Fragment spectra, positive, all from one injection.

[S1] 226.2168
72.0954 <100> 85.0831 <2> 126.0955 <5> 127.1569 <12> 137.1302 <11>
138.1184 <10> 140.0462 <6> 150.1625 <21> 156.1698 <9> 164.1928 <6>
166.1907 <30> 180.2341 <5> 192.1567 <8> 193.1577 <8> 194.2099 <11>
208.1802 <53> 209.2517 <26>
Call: Tentative composition C14H28NO+. A better scan would help confirm this. Much of the strong signal is not assigned to this ion. Elutes at 1772 s.

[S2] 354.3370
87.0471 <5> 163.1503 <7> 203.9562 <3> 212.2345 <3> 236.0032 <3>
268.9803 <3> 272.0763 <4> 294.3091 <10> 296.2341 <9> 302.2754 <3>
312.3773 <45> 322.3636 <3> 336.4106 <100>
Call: Tentative composition C22H44NO2+. A better scan would help confirm this. Much of the strong signal is not assigned to this ion. Elutes at 1772 s.

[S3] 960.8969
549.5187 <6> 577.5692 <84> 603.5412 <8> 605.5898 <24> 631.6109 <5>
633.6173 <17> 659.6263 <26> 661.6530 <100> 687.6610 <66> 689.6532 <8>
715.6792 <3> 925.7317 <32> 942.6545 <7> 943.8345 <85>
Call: Tentative composition C61H118NO6+. Elutes at 1770 s.

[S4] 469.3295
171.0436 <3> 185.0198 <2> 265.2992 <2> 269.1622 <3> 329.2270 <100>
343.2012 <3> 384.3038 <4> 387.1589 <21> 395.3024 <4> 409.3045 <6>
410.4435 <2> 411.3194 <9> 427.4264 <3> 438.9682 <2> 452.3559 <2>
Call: Tentative composition C28H46NaO4+. A better scan would help confirm this. Elutes at 1776 s.

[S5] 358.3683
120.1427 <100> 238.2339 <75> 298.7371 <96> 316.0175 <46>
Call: Tentative composition C22H48NO2+. Elutes at 1776 s.

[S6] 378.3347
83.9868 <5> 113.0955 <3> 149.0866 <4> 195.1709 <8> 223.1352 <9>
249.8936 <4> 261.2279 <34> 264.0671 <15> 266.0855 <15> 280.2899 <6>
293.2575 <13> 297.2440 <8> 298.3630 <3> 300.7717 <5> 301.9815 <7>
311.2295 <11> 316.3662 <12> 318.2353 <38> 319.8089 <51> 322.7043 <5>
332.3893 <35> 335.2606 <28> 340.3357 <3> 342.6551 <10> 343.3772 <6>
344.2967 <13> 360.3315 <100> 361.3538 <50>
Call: Tentative composition C22H45NNaO2+. This ion alone may not settle the call. Much of the strong signal is not assigned to this ion. Elutes at 1777 s.

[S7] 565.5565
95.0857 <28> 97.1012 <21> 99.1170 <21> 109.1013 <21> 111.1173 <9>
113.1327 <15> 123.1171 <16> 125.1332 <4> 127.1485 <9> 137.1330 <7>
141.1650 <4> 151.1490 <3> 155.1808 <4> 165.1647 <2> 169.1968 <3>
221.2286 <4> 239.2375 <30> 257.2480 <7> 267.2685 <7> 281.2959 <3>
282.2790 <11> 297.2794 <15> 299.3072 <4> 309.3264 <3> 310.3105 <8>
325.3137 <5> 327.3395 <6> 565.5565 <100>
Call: Candidate ion formulas, none certain: C37H73O3+ (78% of fragment height). If right, neutral C37H72O3, [M+H]+. Under C37H73O3+: main product ions: 297.2794 C19H37O2+, 267.2685 C18H35O+, 257.2480 C16H33O2+, 239.2375 C16H31O+, 165.1647 C12H21+, 151.1490 C11H19+, 141.1650 C10H21+, 137.1330 C10H17+, 127.1485 C9H19+, 125.1332 C9H17+, 123.1171 C9H15+, 113.1327 C8H17+, 111.1173 C8H15+, 109.1013 C8H13+, 99.1170 C7H15+, 97.1012 C7H13+, 95.0857 C7H11+. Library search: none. Elutes at 1768 s.

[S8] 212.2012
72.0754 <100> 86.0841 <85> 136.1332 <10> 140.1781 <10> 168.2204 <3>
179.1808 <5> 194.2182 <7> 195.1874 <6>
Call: Tentative composition C13H26NO+. Much of the strong signal is not assigned to this ion. Elutes at 1771 s.

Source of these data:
Species: Homo sapiens
Acquired on: LTQ Orbitrap Velos
Study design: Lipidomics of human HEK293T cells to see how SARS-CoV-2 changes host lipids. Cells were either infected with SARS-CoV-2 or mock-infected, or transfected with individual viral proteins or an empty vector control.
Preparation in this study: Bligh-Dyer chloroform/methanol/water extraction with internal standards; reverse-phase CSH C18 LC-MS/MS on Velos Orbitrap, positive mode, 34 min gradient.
Strain: HEK293T
Material: cells
Treatment: empty vector control (PLVX)
Time: 48 h
Title: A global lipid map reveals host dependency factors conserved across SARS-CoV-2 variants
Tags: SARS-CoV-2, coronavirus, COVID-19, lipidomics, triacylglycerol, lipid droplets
